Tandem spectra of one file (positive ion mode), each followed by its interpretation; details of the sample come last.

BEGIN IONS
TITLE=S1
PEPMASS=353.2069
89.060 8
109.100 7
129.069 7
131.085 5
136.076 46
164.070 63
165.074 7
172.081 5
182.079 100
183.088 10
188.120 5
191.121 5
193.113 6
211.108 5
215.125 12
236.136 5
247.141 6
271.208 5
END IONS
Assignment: Peaks explained: 164.070 C9H10NO2+, 136.076 C8H10NO+, 129.069 C10H9+. Tentative composition C18H29N2O5+. Retention time: 2.8 min.

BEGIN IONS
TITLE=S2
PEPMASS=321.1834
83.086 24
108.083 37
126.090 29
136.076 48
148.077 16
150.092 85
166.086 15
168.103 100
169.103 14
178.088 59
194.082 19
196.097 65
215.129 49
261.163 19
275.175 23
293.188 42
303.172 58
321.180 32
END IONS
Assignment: Precursor loses H2O to 303.172, CO to 293.188, C2H4O2 to 261.163. Low-mass fragments fit 83.086 C6H11+. No formula scored well. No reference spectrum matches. Retention time: 2.7 min.

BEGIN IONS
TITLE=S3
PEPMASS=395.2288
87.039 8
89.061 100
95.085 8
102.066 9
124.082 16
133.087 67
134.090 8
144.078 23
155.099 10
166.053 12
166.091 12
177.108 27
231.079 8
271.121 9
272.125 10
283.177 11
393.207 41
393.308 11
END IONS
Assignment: Low-mass fragments fit 133.087 C6H13O3+, 95.085 C7H11+. Possible markers: 133.087 (polyethylene glycol unit). No formula scored well. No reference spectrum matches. Retention time: 2.7 min.

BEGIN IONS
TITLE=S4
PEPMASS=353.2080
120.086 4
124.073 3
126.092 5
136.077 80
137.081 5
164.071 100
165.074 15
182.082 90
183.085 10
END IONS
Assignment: Tentative composition C18H29N2O5+. A better scan would help confirm this. Retention time: 2.8 min.
Candidates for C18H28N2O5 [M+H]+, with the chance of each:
CC(C)(C)OC(=O)NC(C=CC(=O)OC1CCC1)CC1CCNC1=O: 22%
other: 78%

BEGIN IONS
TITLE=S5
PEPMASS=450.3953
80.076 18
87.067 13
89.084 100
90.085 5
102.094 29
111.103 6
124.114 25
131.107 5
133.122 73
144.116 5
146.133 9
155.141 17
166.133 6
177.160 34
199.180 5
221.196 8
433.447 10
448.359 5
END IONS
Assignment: Low-mass fragments fit 166.133 C9H16N3+, 133.122 C7H17O2+. No formula scored well. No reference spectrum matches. Retention time: 2.7 min.

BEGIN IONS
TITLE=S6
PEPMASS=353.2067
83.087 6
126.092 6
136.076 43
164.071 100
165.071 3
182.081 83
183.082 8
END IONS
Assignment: Tentative composition C18H29N2O5+. Retention time: 2.8 min.

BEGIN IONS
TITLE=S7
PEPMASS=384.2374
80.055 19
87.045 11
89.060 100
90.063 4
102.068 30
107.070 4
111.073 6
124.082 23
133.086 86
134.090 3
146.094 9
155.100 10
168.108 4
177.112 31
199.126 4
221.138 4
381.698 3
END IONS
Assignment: Low-mass fragments fit 133.086 C6H13O3+, 89.060 C4H9O2+. Possible markers: 133.086 (polyethylene glycol unit), 89.060 (polyethylene glycol unit). Candidate ion formulas, none certain: C20H34NO6+ (score 0.44, explains 48%). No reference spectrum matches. Retention time: 2.6 min.

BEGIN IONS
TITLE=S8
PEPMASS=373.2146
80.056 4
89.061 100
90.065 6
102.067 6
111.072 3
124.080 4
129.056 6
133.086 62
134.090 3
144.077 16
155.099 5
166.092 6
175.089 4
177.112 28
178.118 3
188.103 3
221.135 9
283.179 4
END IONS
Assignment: Reads as magnesium adduct ion (MgC11H33N4O8+). Retention time: 2.6 min.

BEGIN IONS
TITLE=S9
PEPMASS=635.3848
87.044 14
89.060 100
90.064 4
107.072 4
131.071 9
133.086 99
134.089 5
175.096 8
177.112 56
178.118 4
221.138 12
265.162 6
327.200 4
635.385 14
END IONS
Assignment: Likely HO-PEG14-OH, OCCOCCOCCOCCOCCOCCOCCOCCOCCOCCOCCOCCOCCOCCO (C28H58O15, [M+H]+). Class: Organooxygen compounds. Retention time: 2.6 min.
Candidates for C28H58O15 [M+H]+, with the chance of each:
HO-PEG14-OH, OCCOCCOCCOCCOCCOCCOCCOCCOCCOCCOCCOCCOCCOCCO: 81%
other: 19%

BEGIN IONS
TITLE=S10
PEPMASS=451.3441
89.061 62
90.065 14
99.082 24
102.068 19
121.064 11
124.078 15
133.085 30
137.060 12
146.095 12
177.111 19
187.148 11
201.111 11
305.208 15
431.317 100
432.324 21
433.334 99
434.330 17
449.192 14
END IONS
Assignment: Precursor loses H2O to 433.334. Tentative composition C27H47O5+. A better scan would help confirm this. Retention time: 2.7 min.

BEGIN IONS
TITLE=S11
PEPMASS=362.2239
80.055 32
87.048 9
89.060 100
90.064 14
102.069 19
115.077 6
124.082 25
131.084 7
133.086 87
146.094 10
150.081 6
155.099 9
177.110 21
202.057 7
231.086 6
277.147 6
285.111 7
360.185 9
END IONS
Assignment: Low-mass fragments fit 133.086 C6H13O3+, 89.060 C4H9O2+. Possible markers: 133.086 (polyethylene glycol unit), 89.060 (polyethylene glycol unit). No formula scored well. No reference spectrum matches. Retention time: 2.7 min.

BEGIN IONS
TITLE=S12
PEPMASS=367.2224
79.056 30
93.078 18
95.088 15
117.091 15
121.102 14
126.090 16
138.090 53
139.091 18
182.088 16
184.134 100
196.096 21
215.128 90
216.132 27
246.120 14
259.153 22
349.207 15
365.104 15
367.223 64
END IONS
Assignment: Low-mass fragments fit 117.091 C6H13O2+. No formula scored well. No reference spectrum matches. Retention time: 2.8 min.

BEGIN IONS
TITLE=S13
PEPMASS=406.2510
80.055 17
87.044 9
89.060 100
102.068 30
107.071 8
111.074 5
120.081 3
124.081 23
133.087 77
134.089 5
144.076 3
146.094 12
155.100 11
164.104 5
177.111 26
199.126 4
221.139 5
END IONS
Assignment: Low-mass fragments fit 133.087 C6H13O3+, 107.071 C4H11O3+, 89.060 C4H9O2+, 87.044 C4H7O2+. Possible markers: 133.087 (polyethylene glycol unit), 89.060 (polyethylene glycol unit). No formula scored well. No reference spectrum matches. Retention time: 2.7 min.

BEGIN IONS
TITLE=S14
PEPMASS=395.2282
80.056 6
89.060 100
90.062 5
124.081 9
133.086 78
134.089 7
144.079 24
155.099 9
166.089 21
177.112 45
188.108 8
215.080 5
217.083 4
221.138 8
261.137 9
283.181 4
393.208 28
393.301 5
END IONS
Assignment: Low-mass fragments fit 133.086 C6H13O3+, 89.060 C4H9O2+. Possible markers: 133.086 (polyethylene glycol unit), 89.060 (polyethylene glycol unit). No formula scored well. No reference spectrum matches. Retention time: 2.6 min.

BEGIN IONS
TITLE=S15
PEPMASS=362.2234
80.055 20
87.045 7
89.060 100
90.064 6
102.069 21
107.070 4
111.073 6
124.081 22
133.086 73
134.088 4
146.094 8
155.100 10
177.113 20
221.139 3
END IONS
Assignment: Low-mass fragments fit 133.086 C6H13O3+, 89.060 C4H9O2+. Possible markers: 133.086 (polyethylene glycol unit), 89.060 (polyethylene glycol unit). No formula scored well. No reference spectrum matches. Retention time: 2.6 min.

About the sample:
Organism or sample type: Homo sapiens
Acquired on: maXis
Sample metadata: extract: 90% ethanol-water; material: feces (swab extract)
Title: AMG Veg 500 09222016
